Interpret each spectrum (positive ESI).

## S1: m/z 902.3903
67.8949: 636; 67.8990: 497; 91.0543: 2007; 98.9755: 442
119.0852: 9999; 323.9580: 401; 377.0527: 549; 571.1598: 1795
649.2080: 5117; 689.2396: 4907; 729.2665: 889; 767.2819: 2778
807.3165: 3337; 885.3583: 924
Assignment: Ion formula probably C53H62NO8P2+. This ion alone may not settle the call. Eluted at 24.9 min.

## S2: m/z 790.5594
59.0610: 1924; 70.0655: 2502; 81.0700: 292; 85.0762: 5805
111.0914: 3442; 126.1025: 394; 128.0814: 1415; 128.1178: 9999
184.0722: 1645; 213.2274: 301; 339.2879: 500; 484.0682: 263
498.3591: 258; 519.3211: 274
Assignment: By mass alone: 128.1178 C6H14N3+, 128.0814 C5H10N3O+, 111.0914 C6H11N2+, 85.0762 C4H9N2+, 70.0655 C4H8N+. Often a marker: 70.0655 (proline immonium); isomers are possible. Eluted at 24.5 min.

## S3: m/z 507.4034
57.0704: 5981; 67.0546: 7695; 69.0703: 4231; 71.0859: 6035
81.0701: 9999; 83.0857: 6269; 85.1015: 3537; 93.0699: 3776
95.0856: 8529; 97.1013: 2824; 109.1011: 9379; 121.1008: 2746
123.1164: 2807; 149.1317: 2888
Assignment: Ion formula probably C31H55O5+. Eluted at 24.6 min.
Peak formulas, by exact mass: 57.0704 C4H9+ | 67.0546 C5H7+ | 69.0703 C5H9+ | 71.0859 C5H11+ | 81.0701 C6H9+ | 83.0857 C6H11+ | 85.1015 C6H13+ | 93.0699 C7H9+ | 95.0856 C7H11+ | 97.1013 C7H13+ | 109.1011 C8H13+ | 121.1008 C9H13+ | 123.1164 C9H15+ | 149.1317 C11H17+

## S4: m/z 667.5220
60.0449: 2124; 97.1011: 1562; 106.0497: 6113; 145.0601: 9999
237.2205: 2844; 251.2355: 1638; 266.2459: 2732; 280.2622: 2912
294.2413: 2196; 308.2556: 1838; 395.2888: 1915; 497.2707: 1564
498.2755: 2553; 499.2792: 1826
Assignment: Ion C38H71N2O7+, likely [M+H]+ of C38H70N2O7; structure open. Estimated probability 0.98. Eluted at 24.7 min.
Structure candidates for C38H70N2O7 [M+H]+, most likely first: CCCCCCC=CCCCCCCCC(=O)OC(CCCCCCCC)CCCCCCCC(=O)NCC(=O)NC(CO)C(=O)O 0.11 | CC(C)CCCCCCCCC=CCCC(=O)OC(CCCCCCCCCCCC(C)C)CC(=O)NCC(=O)NC(CO)C(=O)O (in silico) 0.03 | none of these 0.86
Peak formulas, by exact mass: 60.0449 C2H6NO+ | 97.1011 C7H13+ | 106.0497 C3H8NO3+ | 145.0601 C5H9N2O3+ | 237.2205 C16H29O+ | 280.2622 C18H34NO+ | 294.2413 C18H32NO2+ | 395.2888 C22H39N2O4+

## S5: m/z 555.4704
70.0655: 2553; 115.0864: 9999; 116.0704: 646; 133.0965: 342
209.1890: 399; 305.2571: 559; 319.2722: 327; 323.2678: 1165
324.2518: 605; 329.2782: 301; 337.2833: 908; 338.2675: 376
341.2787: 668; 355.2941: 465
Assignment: Ion C32H63N2O5+, likely [M+H]+ of C32H62N2O5; structure open. Estimated probability 0.99. Eluted at 24.8 min.
Structure candidates for C32H62N2O5 [M+H]+, most likely first: CCCCCCCCCCCCC(=O)OC(CCCCCC)CCCCCCC(=O)NC(CCCN)C(=O)O 0.11 | 5-amino-2-(8-dodecanoyloxypentadecanoylamino)pentanoic acid, CCCCCCCCCCCC(=O)OC(CCCCCCC)CCCCCCC(=O)NC(CCCN)C(=O)O 0.08 | none of these 0.81
Peak formulas, by exact mass: 70.0655 C4H8N+ | 115.0864 C5H11N2O+ | 116.0704 C5H10NO2+ | 305.2571 C19H33N2O+ | 323.2678 C19H35N2O2+ | 324.2518 C19H34NO3+ | 337.2833 C20H37N2O2+ | 341.2787 C19H37N2O3+ | 355.2941 C20H39N2O3+

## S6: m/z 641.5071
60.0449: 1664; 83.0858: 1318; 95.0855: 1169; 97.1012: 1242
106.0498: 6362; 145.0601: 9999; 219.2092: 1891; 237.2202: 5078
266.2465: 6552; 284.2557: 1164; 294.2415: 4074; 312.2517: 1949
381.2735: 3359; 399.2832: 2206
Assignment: Ion C36H69N2O7+, likely [M+H]+ of C36H68N2O7; structure open. Estimated probability 1.00. Eluted at 24.6 min.
Structure candidates for C36H68N2O7 [M+H]+, most likely first: CC(C)CCCCCCCCCCCC(=O)OC(CCCCCCCCCCC(C)C)CC(=O)NCC(=O)NC(CO)C(=O)O 0.10 | Topostin D (D640), CCCCCCCCCCCCCC(CC(=O)NCC(=O)NC(CO)C(=O)O)OC(=O)CCCCCCCCCCCC(C)C 0.08 | none of these 0.82
Peak formulas, by exact mass: 60.0449 C2H6NO+ | 83.0858 C6H11+ | 95.0855 C7H11+ | 97.1012 C7H13+ | 106.0498 C3H8NO3+ | 145.0601 C5H9N2O3+ | 237.2202 C16H29O+ | 266.2465 C17H32NO+ | 294.2415 C18H32NO2+ | 312.2517 C18H34NO3+ | 381.2735 C21H37N2O4+

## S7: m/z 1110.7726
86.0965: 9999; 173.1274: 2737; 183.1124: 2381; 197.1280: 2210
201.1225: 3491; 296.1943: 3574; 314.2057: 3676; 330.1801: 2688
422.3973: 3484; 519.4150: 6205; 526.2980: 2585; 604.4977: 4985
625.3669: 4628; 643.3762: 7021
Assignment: By mass alone: 86.0965 C5H12N+. Often a marker: 86.0965 (leucine or isoleucine immonium); isomers are possible. Eluted at 24.9 min.

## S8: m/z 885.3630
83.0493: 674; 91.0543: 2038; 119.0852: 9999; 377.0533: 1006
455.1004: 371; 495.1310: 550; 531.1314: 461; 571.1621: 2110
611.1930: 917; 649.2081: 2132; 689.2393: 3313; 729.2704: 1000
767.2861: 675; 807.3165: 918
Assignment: [M+H]+ of C53H58O8P2; best candidate, uncertain: CC(C)(c1ccccc1)c1ccc(OP2(=O)OCC3(CO2)COP(=O)(Oc2ccc(C(C)(C)c4ccccc4)cc2C(C)(C)c2ccccc2)OC3)c(C(C)(C)c2ccccc2)c1. Estimated probability 0.58. Eluted at 25.0 min.
Structure candidates for C53H58O8P2 [M+H]+, most likely first: CC(C)(c1ccccc1)c1ccc(OP2(=O)OCC3(CO2)COP(=O)(Oc2ccc(C(C)(C)c4ccccc4)cc2C(C)(C)c2ccccc2)OC3)c(C(C)(C)c2ccccc2)c1 0.58 | none of these 0.42
Peak formulas, by exact mass: 83.0493 C5H7O+ | 91.0543 C7H7+ | 119.0852 C9H11+ | 377.0533 C14H19O8P2+ | 495.1310 C23H29O8P2+ | 531.1314 C26H29O8P2+ | 571.1621 C29H33O8P2+ | 611.1930 C32H37O8P2+ | 649.2081 C35H39O8P2+ | 689.2393 C38H43O8P2+ | 729.2704 C41H47O8P2+ | 767.2861 C44H49O8P2+

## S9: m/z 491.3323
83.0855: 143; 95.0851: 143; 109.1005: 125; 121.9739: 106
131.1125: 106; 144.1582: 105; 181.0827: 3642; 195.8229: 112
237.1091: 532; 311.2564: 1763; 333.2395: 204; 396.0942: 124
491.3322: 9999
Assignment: Ion formula probably C27H48NaO6+. Eluted at 24.9 min.
Peak formulas, by exact mass: 181.0827 C8H14NaO3+ | 237.1091 C11H18NaO4+ | 333.2395 C19H34NaO3+ | 491.3322 C27H48NaO6+ (precursor)

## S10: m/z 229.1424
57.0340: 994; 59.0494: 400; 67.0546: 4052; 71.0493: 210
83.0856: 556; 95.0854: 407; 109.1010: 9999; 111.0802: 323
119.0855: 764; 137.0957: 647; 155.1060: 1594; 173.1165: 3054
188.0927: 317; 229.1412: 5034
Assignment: Formula candidates: C12H21O4+ 0.89. Top candidate: [M+H]+ of C12H20O4. Under C12H21O4+: main product ions: 173.1165 C9H17O3+, 155.1060 C9H15O2+, 137.0957 C9H13O+, 119.0855 C9H11+, 109.1010 C8H13+, 95.0854 C7H11+, 83.0856 C6H11+, 67.0546 C5H7+, 57.0340 C3H5O+. Eluted at 24.9 min.

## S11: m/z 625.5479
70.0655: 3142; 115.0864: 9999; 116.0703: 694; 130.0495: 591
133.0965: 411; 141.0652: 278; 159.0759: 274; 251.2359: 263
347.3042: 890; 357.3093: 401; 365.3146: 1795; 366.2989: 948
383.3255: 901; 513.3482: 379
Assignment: Ion C37H73N2O5+, likely [M+H]+ of C37H72N2O5; structure open. Estimated probability 1.00. Eluted at 24.7 min.
Structure candidates for C37H72N2O5 [M+H]+, most likely first: Ornithine-containing lipid, CC(C)CCCCCCCCCCCC(=O)OC(CCCCCCCCCCCC(C)C)CC(=O)NC(CCCN)C(=O)O 0.15 | CCCCCCCCCCCCCCC(CC(=O)NC(CCCN)C(=O)O)OC(=O)CCCCCCCCCCCC(C)C (in silico) 0.06 | CCCCCCCCCCCCCCC(=O)OC(CCCCCCCCCCCCCC)CC(=O)NC(CCCN)C(=O)O (in silico) 0.03 | none of these 0.76
Peak formulas, by exact mass: 70.0655 C4H8N+ | 115.0864 C5H11N2O+ | 116.0703 C5H10NO2+ | 130.0495 C5H8NO3+ | 133.0965 C5H13N2O2+ | 357.3093 C20H41N2O3+ | 365.3146 C22H41N2O2+ | 366.2989 C22H40NO3+ | 383.3255 C22H43N2O3+

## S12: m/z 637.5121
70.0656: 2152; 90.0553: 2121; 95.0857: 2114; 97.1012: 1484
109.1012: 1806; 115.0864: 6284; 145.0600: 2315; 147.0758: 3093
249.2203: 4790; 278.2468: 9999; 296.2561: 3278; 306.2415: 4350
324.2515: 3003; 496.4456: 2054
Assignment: Ion formula probably C37H69N2O6+. Estimated probability 0.50. Eluted at 24.7 min.
Peak formulas, by exact mass: 70.0656 C4H8N+ | 90.0553 C3H8NO2+ | 95.0857 C7H11+ | 97.1012 C7H13+ | 109.1012 C8H13+ | 115.0864 C5H11N2O+ | 145.0600 C5H9N2O3+ | 147.0758 C5H11N2O3+ | 249.2203 C17H29O+ | 278.2468 C18H32NO+ | 306.2415 C19H32NO2+

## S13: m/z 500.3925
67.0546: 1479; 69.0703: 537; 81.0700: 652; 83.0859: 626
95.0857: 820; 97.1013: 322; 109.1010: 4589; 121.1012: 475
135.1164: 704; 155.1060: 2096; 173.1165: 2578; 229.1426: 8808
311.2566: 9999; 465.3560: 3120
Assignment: Ion C28H54NO6+, likely [M+NH4]+ of C28H50O6; structure open. Estimated probability 0.97. Eluted at 24.6 min.
Peak formulas, by exact mass: 67.0546 C5H7+ | 69.0703 C5H9+ | 81.0700 C6H9+ | 83.0859 C6H11+ | 95.0857 C7H11+ | 109.1010 C8H13+ | 121.1012 C9H13+ | 135.1164 C10H15+ | 155.1060 C9H15O2+ | 173.1165 C9H17O3+ | 229.1426 C12H21O4+ | 311.2566 C19H35O3+ | 465.3560 C28H49O5+

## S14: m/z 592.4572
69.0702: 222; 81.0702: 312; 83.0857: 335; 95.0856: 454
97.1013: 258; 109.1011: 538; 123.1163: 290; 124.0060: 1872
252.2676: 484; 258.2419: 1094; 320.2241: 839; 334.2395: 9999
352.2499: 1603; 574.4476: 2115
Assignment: [M+H]+ of C32H65NO6S; a weak lead is CC(C)CCCCCCCCCCCC(O)C(CS(=O)(=O)O)NC(=O)C(O)CCCCCCCCCCC(C)C or something close to it. Estimated probability 0.51. Eluted at 24.8 min.
Structure candidates for C32H65NO6S [M+H]+, most likely first: CC(C)CCCCCCCCCCCC(O)C(CS(=O)(=O)O)NC(=O)C(O)CCCCCCCCCCC(C)C 0.35 | CCCCCCCCCCCCCCC(O)C(CS(=O)(=O)O)NC(=O)C(O)CCCCCCCCCCCCC 0.12 | none of these 0.53
Peak formulas, by exact mass: 95.0856 C7H11+ | 109.1011 C8H13+ | 124.0060 C2H6NO3S+ | 252.2676 C17H34N+ | 258.2419 C15H32NO2+ | 320.2241 C16H34NO3S+ | 334.2395 C17H36NO3S+ | 352.2499 C17H38NO4S+ | 574.4476 C32H64NO5S+

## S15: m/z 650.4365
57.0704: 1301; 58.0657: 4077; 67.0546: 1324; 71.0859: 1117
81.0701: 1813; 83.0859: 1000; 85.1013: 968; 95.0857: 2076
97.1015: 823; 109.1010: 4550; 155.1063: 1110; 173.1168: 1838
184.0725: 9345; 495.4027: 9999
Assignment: [M+H]+ of C33H64NO9P; a weak lead is CCCCCCCCCCCCCCCC(=O)OC(COC(=O)CCCCC)COP(=O)(O)OCCNC(=O)CCCCC or something close to it. Estimated probability 0.51. Eluted at 24.9 min.
Peak formulas, by exact mass: 57.0704 C4H9+ | 58.0657 C3H8N+ | 67.0546 C5H7+ | 71.0859 C5H11+ | 81.0701 C6H9+ | 83.0859 C6H11+ | 85.1013 C6H13+ | 95.0857 C7H11+ | 97.1015 C7H13+ | 109.1010 C8H13+ | 155.1063 C9H15O2+ | 173.1168 C9H17O3+ | 184.0725 C5H15NO4P+ | 495.4027 C30H55O5+

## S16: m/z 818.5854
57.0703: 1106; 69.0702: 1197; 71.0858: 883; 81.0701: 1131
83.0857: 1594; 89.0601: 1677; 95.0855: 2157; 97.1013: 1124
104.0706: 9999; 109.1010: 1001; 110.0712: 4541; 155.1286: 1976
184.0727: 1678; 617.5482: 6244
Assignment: By mass alone: 155.1286 C7H15N4+, 110.0712 C5H8N3+, 109.1010 C8H13+, 104.0706 C4H10NO2+, 97.1013 C7H13+, 95.0855 C7H11+, 89.0601 C4H9O2+, 83.0857 C6H11+, 81.0701 C6H9+, 71.0858 C5H11+, 69.0702 C5H9+, 57.0703 C4H9+. Often a marker: 110.0712 (histidine immonium), 89.0601 (polyethylene glycol unit); isomers are possible. Eluted at 24.7 min.

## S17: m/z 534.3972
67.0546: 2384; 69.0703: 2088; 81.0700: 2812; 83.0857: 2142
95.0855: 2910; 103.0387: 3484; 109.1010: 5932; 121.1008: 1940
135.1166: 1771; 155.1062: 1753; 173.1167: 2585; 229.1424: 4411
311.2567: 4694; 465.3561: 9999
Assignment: Ion formula probably C28H56NO8+. Estimated probability 0.77. Eluted at 24.7 min.
Peak formulas, by exact mass: 67.0546 C5H7+ | 69.0703 C5H9+ | 81.0700 C6H9+ | 83.0857 C6H11+ | 95.0855 C7H11+ | 103.0387 C4H7O3+ | 109.1010 C8H13+ | 121.1008 C9H13+ | 135.1166 C10H15+ | 155.1062 C9H15O2+ | 173.1167 C9H17O3+ | 229.1424 C12H21O4+ | 311.2567 C19H35O3+

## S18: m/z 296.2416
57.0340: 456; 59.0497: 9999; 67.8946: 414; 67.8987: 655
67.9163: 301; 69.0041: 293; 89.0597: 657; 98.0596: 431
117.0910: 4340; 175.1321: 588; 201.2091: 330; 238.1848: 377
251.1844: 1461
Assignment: Ion C14H34NO5+, likely [M+NH4]+ of C14H30O5; structure open. Estimated probability 0.70. Eluted at 24.8 min.
Structure candidates for C14H30O5 [M+NH4]+, most likely first: CCOCC(C)OCC(C)OCC(C)OCC(C)O 0.27 | 2-[2-[2-(2-ethoxypropoxy)propoxy]propoxy]propan-1-ol, CCOC(C)COC(C)COC(C)COC(C)CO 0.08 | CCOCCCOCCCOCCCOCCCO (in silico) 0.03 | none of these 0.62
Peak formulas, by exact mass: 57.0340 C3H5O+ | 59.0497 C3H7O+ | 89.0597 C4H9O2+ | 117.0910 C6H13O2+ | 251.1844 C12H27O5+

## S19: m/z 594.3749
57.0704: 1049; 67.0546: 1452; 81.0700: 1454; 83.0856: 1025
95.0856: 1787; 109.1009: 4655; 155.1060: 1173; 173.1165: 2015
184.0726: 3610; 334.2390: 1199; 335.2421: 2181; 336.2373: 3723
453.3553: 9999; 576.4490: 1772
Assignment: Ion formula probably C29H57NO9P+. Estimated probability 0.78. Eluted at 24.7 min.
Peak formulas, by exact mass: 57.0704 C4H9+ | 67.0546 C5H7+ | 81.0700 C6H9+ | 83.0856 C6H11+ | 95.0856 C7H11+ | 109.1009 C8H13+ | 155.1060 C9H15O2+ | 173.1165 C9H17O3+ | 184.0726 C5H15NO4P+ | 335.2421 C17H35O6+ | 336.2373 C16H34NO6+ | 453.3553 C27H49O5+

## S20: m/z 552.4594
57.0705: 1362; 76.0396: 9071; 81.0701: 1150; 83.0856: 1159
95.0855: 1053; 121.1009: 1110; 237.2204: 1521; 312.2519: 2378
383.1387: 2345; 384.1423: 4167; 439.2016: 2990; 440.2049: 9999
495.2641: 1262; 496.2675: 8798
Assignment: The ion is C33H62NO5+. Some main peaks are unassigned, so the spectrum may be mixed. Eluted at 24.8 min.

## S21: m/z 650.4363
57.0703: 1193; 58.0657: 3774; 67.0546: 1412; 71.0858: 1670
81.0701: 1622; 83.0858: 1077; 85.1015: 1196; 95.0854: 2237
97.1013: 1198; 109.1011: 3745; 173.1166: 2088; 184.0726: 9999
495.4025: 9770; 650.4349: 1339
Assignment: [M+H]+ of C33H64NO9P; a weak lead is CCCCCCCCCCCCCCCC(=O)OC(COC(=O)CCCCC)COP(=O)(O)OCCNC(=O)CCCCC or something close to it. Class: Glycerophospholipids. Estimated probability 0.51. Eluted at 24.6 min.
Peak formulas, by exact mass: 57.0703 C4H9+ | 58.0657 C3H8N+ | 67.0546 C5H7+ | 71.0858 C5H11+ | 81.0701 C6H9+ | 83.0858 C6H11+ | 85.1015 C6H13+ | 95.0854 C7H11+ | 97.1013 C7H13+ | 109.1011 C8H13+ | 173.1166 C9H17O3+ | 184.0726 C5H15NO4P+ | 495.4025 C30H55O5+ | 650.4349 C33H65NO9P+ (precursor)

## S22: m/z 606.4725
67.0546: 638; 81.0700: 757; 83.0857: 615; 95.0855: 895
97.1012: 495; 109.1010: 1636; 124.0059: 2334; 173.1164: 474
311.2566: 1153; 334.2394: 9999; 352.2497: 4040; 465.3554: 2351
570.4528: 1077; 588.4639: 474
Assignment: Ion C33H68NO6S+, likely [M+H]+ of C33H67NO6S; structure open. Class: Fatty Acyls. Estimated probability 0.84. Eluted at 24.7 min.
Structure candidates for C33H67NO6S [M+H]+, most likely first: CC(C)CCCCCCCCCCCC(O)C(=O)NC(CS(=O)(=O)O)C(O)CCCCCCCCCCCC(C)C (in silico) 0.07 | CCCCCCCCCCCCCCC(O)C(=O)NC(CS(=O)(=O)O)C(O)CCCCCCCCCCCCCC 0.04 | none of these 0.89
Peak formulas, by exact mass: 67.0546 C5H7+ | 81.0700 C6H9+ | 83.0857 C6H11+ | 95.0855 C7H11+ | 97.1012 C7H13+ | 109.1010 C8H13+ | 124.0059 C2H6NO3S+ | 173.1164 C9H17O3+ | 311.2566 C19H35O3+ | 334.2394 C17H36NO3S+ | 570.4528 C33H64NO4S+ | 588.4639 C33H66NO5S+

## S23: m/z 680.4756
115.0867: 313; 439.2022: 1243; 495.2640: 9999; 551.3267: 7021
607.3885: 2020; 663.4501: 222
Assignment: [M+NH4]+ of C42H63O4P; best candidate, uncertain: Tris(2,4-di-tert-butylphenyl)phosphate, CC(C)(C)c1ccc(OP(=O)(Oc2ccc(C(C)(C)C)cc2C(C)(C)C)Oc2ccc(C(C)(C)C)cc2C(C)(C)C)c(C(C)(C)C)c1. Class: Organic phosphoric acids and derivatives. Estimated probability 0.64. Eluted at 24.9 min.
Structure candidates for C42H63O4P [M+NH4]+, most likely first: Tris(2,4-di-tert-butylphenyl)phosphate, CC(C)(C)c1ccc(OP(=O)(Oc2ccc(C(C)(C)C)cc2C(C)(C)C)Oc2ccc(C(C)(C)C)cc2C(C)(C)C)c(C(C)(C)C)c1 0.64 | none of these 0.36
Peak formulas, by exact mass: 439.2022 C26H32O4P+ | 495.2640 C30H40O4P+ | 551.3267 C34H48O4P+ | 607.3885 C38H56O4P+

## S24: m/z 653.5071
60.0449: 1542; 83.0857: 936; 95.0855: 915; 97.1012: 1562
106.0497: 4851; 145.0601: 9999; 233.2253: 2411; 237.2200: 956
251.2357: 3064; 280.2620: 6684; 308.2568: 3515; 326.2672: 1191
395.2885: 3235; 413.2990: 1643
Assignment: [M+H]+ of C37H68N2O7; a weak lead is CCCCCC=CCCCCCCCC(=O)OC(CCCCCCCC)CCCCCCCC(=O)NCC(=O)NC(CO)C(=O)O or something close to it. Estimated probability 0.53. Eluted at 24.7 min.
Structure candidates for C37H68N2O7 [M+H]+, most likely first: CC(C)CCCCCCCC=CCCC(=O)OC(CCCCCCCCCCCC(C)C)CC(=O)NCC(=O)NC(CO)C(=O)O 0.30 | CCCCCC=CCCCCCCCC(=O)OC(CCCCCCCC)CCCCCCCC(=O)NCC(=O)NC(CO)C(=O)O 0.08 | none of these 0.62
Peak formulas, by exact mass: 60.0449 C2H6NO+ | 83.0857 C6H11+ | 95.0855 C7H11+ | 97.1012 C7H13+ | 106.0497 C3H8NO3+ | 145.0601 C5H9N2O3+ | 233.2253 C17H29+ | 251.2357 C17H31O+ | 280.2620 C18H34NO+ | 308.2568 C19H34NO2+ | 395.2885 C22H39N2O4+ | 413.2990 C22H41N2O5+

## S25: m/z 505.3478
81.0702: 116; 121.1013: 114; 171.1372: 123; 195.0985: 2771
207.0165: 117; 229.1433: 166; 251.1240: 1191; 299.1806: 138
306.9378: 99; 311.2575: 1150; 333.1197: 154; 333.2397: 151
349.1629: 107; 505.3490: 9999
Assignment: Ion C28H50NaO6+, likely [M+Na]+ of C28H50O6; structure open. Class: Glycerolipids. Estimated probability 0.79. Eluted at 24.6 min.
Peak formulas, by exact mass: 81.0702 C6H9+ | 121.1013 C9H13+ | 171.1372 C10H19O2+ | 195.0985 C9H16NaO3+ | 229.1433 C12H21O4+ | 311.2575 C19H35O3+ | 333.2397 C19H34NaO3+ | 505.3490 C28H50NaO6+ (precursor)

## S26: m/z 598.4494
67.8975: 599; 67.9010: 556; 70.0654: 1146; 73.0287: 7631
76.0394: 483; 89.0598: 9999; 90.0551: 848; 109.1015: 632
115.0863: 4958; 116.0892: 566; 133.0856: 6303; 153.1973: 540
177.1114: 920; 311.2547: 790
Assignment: Ion formula probably C30H64NO10+. The call may need more than this one scan. Estimated probability 0.57. Eluted at 24.6 min.
Peak formulas, by exact mass: 73.0287 C3H5O2+ | 89.0598 C4H9O2+ | 109.1015 C8H13+ | 133.0856 C6H13O3+ | 177.1114 C8H17O4+

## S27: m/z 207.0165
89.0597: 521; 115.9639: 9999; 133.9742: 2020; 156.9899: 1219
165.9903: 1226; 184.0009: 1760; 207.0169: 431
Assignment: Reads as inorganic or metal-containing ion. Estimated probability 0.80. Eluted at 24.9 min.

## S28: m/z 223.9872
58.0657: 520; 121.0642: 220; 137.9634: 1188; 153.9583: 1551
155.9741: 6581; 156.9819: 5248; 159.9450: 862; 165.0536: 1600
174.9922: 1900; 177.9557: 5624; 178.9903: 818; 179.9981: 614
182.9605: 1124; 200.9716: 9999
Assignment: Reads as inorganic or metal-containing ion. Estimated probability 0.80. Eluted at 24.5 min.

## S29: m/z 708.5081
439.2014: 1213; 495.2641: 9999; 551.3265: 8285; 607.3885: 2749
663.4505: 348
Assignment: Formula candidates: C44H71NO4P+ 0.10. Eluted at 24.9 min.

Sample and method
Organism or sample type: Polaribacter dokdonensis
Acquired on: Q Exactive Plus
Preparation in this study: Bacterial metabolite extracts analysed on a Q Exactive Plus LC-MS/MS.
Setting: Wadden Sea isolate
Material: bacterial metabolite extract
Title: microbeMASST submission MPI Bremen
MassIVE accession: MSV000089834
